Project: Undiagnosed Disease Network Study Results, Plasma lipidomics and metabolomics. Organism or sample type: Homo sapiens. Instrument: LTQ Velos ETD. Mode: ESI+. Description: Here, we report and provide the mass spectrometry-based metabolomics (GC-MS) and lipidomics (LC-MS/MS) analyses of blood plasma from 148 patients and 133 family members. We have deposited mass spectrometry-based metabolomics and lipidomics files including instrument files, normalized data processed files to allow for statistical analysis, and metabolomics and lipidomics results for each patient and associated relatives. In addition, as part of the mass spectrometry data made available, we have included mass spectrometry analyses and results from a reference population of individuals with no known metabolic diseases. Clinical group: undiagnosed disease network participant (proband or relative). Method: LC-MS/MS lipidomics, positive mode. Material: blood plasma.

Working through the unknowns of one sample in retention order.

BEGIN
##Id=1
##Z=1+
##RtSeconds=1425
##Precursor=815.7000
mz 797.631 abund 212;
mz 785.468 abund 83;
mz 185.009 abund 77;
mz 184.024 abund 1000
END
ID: Best ion formula, uncertain: C47H96N2O6P+. A better scan would help confirm this.

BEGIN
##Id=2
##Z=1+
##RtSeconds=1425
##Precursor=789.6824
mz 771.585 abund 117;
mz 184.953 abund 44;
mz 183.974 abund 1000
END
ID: The ion is C45H94N2O6P+. A better scan would help confirm this.

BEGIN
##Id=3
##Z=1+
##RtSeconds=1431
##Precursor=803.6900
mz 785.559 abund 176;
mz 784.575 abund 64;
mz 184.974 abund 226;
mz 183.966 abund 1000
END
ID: Best ion formula, uncertain: C46H94N2O6P+. The selected precursor is its M+2 isotope peak.
